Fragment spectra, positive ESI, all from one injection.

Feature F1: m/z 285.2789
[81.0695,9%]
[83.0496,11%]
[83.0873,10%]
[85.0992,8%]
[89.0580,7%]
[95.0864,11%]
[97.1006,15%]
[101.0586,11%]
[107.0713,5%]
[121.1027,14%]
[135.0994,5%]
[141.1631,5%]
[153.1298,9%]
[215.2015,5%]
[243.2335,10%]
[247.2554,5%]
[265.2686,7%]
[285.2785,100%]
A weak lead: FA 18:0, C18H36O2, [M+H]+. Observed at 11.0 min.

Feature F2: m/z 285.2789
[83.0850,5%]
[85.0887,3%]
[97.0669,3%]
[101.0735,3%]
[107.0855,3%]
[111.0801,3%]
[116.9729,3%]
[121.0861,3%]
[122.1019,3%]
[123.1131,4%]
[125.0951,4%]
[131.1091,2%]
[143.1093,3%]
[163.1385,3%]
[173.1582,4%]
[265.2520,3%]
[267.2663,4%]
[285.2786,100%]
Best ion formula, uncertain: C18H37O2+. Observed at 11.0 min.

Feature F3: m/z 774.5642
[86.0955,5%] "C5H12N+"
[124.9990,8%] "C2H6O4P+"
[146.9817,25%]
[184.0728,100%] "C5H15NO4P+"
[185.0759,6%]
[575.5034,12%] "C37H67O4+"
[597.4860,16%]
[721.4808,4%]
[756.5525,31%] "C42H79NO8P+ loss of H2O"
[757.5590,13%] "C42H80NO8P+•"
[758.5624,4%]
[774.5634,4%] "precursor"
C42H81NO9P+; most likely C42H80NO9P as [M+H]+. No structure assigned. Class: Glycerophospholipids. Observed at 11.0 min.

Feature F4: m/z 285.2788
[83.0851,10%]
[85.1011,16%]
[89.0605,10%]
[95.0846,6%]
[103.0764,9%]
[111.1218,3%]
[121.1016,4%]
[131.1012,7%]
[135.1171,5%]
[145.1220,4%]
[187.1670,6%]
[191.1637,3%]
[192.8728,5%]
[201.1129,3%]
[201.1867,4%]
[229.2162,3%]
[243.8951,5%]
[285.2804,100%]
Neutral losses: C4H8 to 229.2162. Low-mass fragments fit 145.1220 C8H17O2+, 85.1011 C6H13+, 83.0851 C6H11+. Formula: undetermined. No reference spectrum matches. Observed at 11.1 min.

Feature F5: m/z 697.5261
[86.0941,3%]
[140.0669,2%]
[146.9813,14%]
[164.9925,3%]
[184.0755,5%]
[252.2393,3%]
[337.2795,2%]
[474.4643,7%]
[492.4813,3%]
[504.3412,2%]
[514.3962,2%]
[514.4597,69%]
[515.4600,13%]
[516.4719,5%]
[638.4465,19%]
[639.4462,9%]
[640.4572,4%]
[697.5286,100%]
Formula: undetermined. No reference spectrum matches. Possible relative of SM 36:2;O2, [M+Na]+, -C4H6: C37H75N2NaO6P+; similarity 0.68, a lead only. Observed at 11.1 min.

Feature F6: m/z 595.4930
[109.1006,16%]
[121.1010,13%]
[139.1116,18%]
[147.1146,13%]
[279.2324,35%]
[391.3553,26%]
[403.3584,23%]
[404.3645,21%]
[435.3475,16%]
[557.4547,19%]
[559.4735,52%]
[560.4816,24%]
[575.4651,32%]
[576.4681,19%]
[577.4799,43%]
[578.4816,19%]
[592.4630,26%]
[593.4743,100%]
Best ion formula, uncertain: C36H67O6+. Observed at 11.1 min.

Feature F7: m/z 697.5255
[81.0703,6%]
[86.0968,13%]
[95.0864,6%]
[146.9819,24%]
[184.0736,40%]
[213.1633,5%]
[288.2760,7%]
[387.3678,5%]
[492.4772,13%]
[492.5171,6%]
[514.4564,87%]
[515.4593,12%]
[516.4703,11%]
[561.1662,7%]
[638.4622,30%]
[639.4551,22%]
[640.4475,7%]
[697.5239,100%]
Best ion formula, uncertain: C37H75N2NaO6P+. Observed at 11.1 min.

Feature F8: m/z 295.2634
[81.0700,33%] "C6H9+"
[83.0850,24%] "C6H11+"
[95.0855,38%] "C7H11+"
[97.1006,37%] "C7H13+"
[109.1012,21%] "C8H13+"
[111.1166,18%] "C8H15+"
[121.1017,23%] "C9H13+"
[133.1007,16%] "C10H13+"
[135.1165,15%] "C10H15+"
[147.1168,14%] "C11H15+"
[149.1319,18%] "C11H17+"
[161.1330,13%] "C12H17+"
[163.1478,15%] "C12H19+"
[189.1645,12%]
[245.2280,63%]
[263.2377,100%]
[264.2394,18%]
[295.2640,45%] "precursor"
Ion formula C19H35O2+; adduct and structure open. Class: Fatty Acyls. Observed at 11.1 min.

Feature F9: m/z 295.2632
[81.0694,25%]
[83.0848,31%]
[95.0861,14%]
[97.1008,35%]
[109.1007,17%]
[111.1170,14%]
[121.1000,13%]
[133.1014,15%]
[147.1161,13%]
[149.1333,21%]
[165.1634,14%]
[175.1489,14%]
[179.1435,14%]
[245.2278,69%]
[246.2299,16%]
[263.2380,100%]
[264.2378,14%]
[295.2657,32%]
Ion formula C19H35O2+; adduct and structure open. Observed at 11.2 min.

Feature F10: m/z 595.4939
[81.0692,18%] "C6H9+"
[97.1011,16%] "C7H13+"
[121.0988,17%]
[123.1151,13%]
[139.1119,22%] "C9H15O+"
[169.1216,17%] "C10H17O2+"
[203.1281,16%] "C10H19O4+"
[279.2337,20%]
[375.3655,14%]
[391.3574,30%] "C26H47O2+"
[392.3576,16%]
[405.3733,17%] "C27H49O2+"
[435.3488,36%]
[559.4728,56%] "C36H63O4+ loss of 2 H2O"
[560.4763,19%]
[577.4829,100%] "C36H65O5+ loss of H2O"
[578.4891,39%]
[579.4895,16%]
Best ion formula, uncertain: C36H67O6+. Observed at 11.2 min.

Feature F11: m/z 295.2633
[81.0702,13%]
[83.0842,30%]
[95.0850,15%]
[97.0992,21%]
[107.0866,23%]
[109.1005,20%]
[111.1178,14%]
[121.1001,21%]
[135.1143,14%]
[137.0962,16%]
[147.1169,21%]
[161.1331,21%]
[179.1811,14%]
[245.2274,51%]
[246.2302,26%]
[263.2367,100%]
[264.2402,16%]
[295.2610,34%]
Ion formula C19H35O2+; adduct and structure open. A better scan would help confirm this. Observed at 11.2 min.

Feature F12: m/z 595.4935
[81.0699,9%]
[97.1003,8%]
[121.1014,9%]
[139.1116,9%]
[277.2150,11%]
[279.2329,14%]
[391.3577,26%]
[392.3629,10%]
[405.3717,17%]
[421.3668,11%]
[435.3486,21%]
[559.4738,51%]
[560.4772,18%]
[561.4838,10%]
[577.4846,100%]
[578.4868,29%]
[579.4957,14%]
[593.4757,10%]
C36H67O6+; most likely C36H66O6 as [M+H]+. No structure assigned. Observed at 11.2 min.

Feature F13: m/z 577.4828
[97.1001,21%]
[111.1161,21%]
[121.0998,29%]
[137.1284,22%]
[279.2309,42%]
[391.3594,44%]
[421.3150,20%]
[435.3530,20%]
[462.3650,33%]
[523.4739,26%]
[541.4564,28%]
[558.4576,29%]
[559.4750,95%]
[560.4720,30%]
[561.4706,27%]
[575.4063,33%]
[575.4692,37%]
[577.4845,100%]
Best ion formula, uncertain: C36H65O5+. Observed at 11.2 min.

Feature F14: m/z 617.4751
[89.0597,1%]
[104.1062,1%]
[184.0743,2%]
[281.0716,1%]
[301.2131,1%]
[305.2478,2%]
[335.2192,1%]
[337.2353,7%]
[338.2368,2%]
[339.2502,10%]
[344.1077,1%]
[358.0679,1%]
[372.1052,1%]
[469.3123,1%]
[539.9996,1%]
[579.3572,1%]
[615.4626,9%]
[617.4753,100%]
Best ion formula, uncertain: C36H66NaO6+. Observed at 11.2 min.

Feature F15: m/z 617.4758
[184.0784,2%]
[195.1007,1%] "C11H15O3+"
[273.1954,1%]
[299.1183,1%]
[309.9536,1%]
[335.2218,2%] "C20H31O4+"
[337.2343,20%] "C18H34NaO4+"
[338.2377,6%]
[339.2492,5%] "C18H36NaO4+"
[340.2537,1%]
[371.1049,1%]
[371.9799,1%]
[373.1149,1%]
[479.2667,2%]
[514.1595,1%]
[579.5086,1%]
[615.4614,10%]
[617.4765,100%] "precursor"
Best ion formula, uncertain: C36H66NaO6+. Observed at 11.2 min.

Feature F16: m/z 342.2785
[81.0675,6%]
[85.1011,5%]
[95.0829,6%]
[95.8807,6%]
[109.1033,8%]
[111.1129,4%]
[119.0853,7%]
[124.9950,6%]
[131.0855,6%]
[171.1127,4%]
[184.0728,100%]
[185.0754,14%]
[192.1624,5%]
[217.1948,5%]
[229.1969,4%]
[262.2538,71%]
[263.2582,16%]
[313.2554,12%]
Low-mass fragments fit 131.0855 C10H11+, 119.0853 C9H11+, 85.1011 C6H13+. Formula: undetermined. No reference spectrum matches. Observed at 11.3 min.

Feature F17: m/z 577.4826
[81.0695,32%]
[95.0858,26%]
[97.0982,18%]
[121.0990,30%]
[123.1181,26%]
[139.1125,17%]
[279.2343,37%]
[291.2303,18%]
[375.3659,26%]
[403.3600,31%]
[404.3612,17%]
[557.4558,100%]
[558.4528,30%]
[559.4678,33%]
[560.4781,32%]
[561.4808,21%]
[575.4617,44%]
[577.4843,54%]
Best ion formula, uncertain: C36H65O5+. A better scan would help confirm this. Observed at 11.3 min.

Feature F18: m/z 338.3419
[83.0849,5%] "C6H11+"
[97.1003,5%] "C7H13+"
[100.0758,2%] "C5H10NO+"
[109.1008,2%] "C8H13+"
[111.0802,2%] "C7H11O+"
[111.1163,3%] "C8H15+"
[114.0914,2%] "C6H12NO+"
[121.1010,2%] "C9H13+"
[135.1164,3%] "C10H15+"
[139.1123,3%] "C9H15O+"
[142.1223,2%] "C8H16NO+"
[149.1313,2%] "C11H17+"
[170.1548,2%]
[184.1687,3%] "C11H22NO+"
[303.3036,4%] "C22H39+ loss of H2O + NH3"
[321.3166,14%]
[322.3175,3%]
[338.3427,100%] "precursor"
A weak lead: FA 22:1 amide, C22H43NO, [M+H]+. Observed at 11.3 min.

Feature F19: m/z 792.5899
[86.0957,3%]
[124.9991,8%] "C2H6O4P+"
[146.9816,2%]
[184.0730,100%] "C5H15NO4P+"
[185.0763,15%]
[186.0782,6%]
[788.6105,14%]
[789.6156,7%]
[792.5900,7%] "precursor"
C46H83NO7P+; most likely C46H82NO7P as [M+H]+. No structure assigned. Class: Glycerophospholipids. Observed at 11.4 min.

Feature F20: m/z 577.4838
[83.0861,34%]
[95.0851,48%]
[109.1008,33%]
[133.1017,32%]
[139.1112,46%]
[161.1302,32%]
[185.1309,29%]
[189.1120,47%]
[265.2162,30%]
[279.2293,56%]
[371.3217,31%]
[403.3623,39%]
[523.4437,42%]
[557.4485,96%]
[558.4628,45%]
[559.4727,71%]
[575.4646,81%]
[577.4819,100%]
Best ion formula, uncertain: C36H65O5+. A better scan would help confirm this. Observed at 11.4 min.

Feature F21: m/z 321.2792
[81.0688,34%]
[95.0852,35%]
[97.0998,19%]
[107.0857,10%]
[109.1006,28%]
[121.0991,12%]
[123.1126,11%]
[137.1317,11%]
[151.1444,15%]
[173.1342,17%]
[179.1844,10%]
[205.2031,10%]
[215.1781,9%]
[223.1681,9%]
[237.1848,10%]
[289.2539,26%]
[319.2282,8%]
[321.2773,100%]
C21H37O2+; most likely C21H36O2 as [M+H]+. No structure assigned. Observed at 11.4 min.

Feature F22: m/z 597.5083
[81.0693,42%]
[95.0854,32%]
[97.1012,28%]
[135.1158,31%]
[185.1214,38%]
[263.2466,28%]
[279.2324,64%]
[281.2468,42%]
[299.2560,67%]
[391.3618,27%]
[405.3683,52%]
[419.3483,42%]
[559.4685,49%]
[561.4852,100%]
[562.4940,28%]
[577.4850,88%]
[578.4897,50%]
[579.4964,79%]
Best ion formula, uncertain: C36H69O6+. Observed at 11.4 min.

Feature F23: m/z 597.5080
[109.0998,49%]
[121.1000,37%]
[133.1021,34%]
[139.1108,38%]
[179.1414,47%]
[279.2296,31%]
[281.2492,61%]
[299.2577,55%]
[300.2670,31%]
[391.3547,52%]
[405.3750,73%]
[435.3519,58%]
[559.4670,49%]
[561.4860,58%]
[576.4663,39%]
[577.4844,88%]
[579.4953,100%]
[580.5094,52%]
Best ion formula, uncertain: C36H69O6+. Observed at 11.4 min.

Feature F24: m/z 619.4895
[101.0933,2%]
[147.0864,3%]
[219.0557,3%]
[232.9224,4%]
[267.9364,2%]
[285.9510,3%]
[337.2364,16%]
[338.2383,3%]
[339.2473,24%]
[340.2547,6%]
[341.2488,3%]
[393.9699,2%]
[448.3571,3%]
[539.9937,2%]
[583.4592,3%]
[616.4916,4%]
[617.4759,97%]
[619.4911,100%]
Best ion formula, uncertain: C36H68NaO6+. A better scan would help confirm this. Observed at 11.4 min.

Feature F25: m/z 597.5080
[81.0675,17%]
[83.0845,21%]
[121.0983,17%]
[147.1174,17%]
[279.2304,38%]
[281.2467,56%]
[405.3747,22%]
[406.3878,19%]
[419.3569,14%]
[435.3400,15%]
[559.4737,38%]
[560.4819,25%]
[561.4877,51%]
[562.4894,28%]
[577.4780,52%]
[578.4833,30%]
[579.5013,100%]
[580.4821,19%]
Ion formula C36H69O6+; adduct and structure open. A better scan would help confirm this. Observed at 11.4 min.

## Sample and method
Species: Homo sapiens
MS platform: maXis 4G
Study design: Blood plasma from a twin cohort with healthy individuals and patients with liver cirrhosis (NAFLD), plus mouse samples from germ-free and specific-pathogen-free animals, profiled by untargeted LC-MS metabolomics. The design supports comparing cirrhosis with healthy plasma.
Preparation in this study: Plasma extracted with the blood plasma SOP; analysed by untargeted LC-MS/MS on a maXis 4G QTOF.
Clinical group: liver cirrhosis
Material: blood plasma
Study: Nobel twin study blood plasma
MassIVE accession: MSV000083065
